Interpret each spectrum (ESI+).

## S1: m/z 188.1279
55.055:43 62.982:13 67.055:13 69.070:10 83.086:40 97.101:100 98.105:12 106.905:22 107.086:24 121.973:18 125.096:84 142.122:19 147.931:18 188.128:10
Ion C9H18NO3+, likely [M+H]+ of C9H17NO3; structure open. RT 359 s.
Fragment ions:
  55.055 C4H7+
  67.055 C5H7+
  69.070 C5H9+
  83.086 C6H11+
  97.101 C7H13+
  107.086 C8H11+
  125.096 C8H13O+
  142.122 C8H16NO+
  188.128 C9H18NO3+ (precursor)

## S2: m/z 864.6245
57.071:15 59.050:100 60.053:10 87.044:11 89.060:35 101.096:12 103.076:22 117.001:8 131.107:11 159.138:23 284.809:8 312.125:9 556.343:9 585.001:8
Tentative composition C42H90NO16+. RT 309 s.
Fragment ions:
  57.071 C4H9+
  59.050 C3H7O+
  87.044 C4H7O2+
  89.060 C4H9O2+
  101.096 C6H13O+
  103.076 C5H11O2+
  131.107 C7H15O2+
  159.138 C9H19O2+

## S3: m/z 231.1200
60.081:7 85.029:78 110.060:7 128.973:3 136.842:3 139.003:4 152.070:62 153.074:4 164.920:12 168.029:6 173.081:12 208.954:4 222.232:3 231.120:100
Fragments with one fitting formula: 173.081 C8H13O4+, 110.060 C6H8NO+. No confident formula. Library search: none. RT 35 s.

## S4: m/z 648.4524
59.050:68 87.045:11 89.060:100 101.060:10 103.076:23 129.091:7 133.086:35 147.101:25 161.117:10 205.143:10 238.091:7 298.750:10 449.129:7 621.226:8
Ion C30H66NO13+, likely [M+NH4]+ of C30H62O13; structure open. RT 214 s.
Fragment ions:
  59.050 C3H7O+
  87.045 C4H7O2+
  89.060 C4H9O2+
  101.060 C5H9O2+
  103.076 C5H11O2+
  129.091 C7H13O2+
  133.086 C6H13O3+
  147.101 C7H15O3+
  161.117 C8H17O3+
  205.143 C10H21O4+

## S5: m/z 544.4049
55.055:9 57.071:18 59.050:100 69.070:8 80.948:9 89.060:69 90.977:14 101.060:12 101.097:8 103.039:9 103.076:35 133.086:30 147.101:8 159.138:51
Tentative composition C26H58NO10+. This spectrum alone may not be enough to confirm it. RT 260 s.
Fragment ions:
  55.055 C4H7+
  57.071 C4H9+
  59.050 C3H7O+
  69.070 C5H9+
  89.060 C4H9O2+
  101.060 C5H9O2+
  101.097 C6H13O+
  103.039 C4H7O3+
  103.076 C5H11O2+
  133.086 C6H13O3+
  147.101 C7H15O3+
  159.138 C9H19O2+

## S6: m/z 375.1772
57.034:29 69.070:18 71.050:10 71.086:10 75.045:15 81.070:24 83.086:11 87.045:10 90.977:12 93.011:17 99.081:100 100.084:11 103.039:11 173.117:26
Fragments with one fitting formula: 173.117 C9H17O3+, 103.039 C4H7O3+, 99.081 C6H11O+, 87.045 C4H7O2+, 83.086 C6H11+. Candidate ion formulas, none certain: C14H32O9P+ (43% of fragment height). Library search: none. RT 160 s.

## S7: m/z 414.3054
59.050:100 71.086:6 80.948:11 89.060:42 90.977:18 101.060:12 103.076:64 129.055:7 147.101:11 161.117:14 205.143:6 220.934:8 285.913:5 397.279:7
[M+NH4]+ of C19H40O8; a weak lead is 1,5-bis[2-[2-(2-methoxyethoxy)ethoxy]ethoxy]pentane, COCCOCCOCCOCCCCCOCCOCCOCCOC or something close to it. RT 192 s.
Fragment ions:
  59.050 C3H7O+
  71.086 C5H11+
  89.060 C4H9O2+
  101.060 C5H9O2+
  103.076 C5H11O2+
  129.055 C6H9O3+
  147.101 C7H15O3+
  161.117 C8H17O3+
  205.143 C10H21O4+
  397.279 C19H41O8+

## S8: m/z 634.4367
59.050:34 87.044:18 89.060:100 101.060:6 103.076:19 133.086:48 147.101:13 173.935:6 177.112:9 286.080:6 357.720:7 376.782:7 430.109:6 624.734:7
Ion C29H64NO13+, likely [M+NH4]+ of C29H60O13; structure open. Class: Organooxygen compounds. RT 205 s.
Fragment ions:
  59.050 C3H7O+
  87.044 C4H7O2+
  89.060 C4H9O2+
  101.060 C5H9O2+
  103.076 C5H11O2+
  133.086 C6H13O3+
  147.101 C7H15O3+
  177.112 C8H17O4+
Ranked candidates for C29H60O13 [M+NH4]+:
  13% CCCCOCCOCCOCCOCCOCCOCCOCCOCCOCCOCCOCCOCCOC
  87% something else

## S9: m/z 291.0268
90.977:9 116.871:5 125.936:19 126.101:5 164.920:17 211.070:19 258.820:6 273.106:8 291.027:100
Likely inorganic or metal-containing ion. RT 185 s.

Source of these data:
Sample origin: Homo sapiens
Mass spectrometer: Q Exactive
Material: blood plasma
Project: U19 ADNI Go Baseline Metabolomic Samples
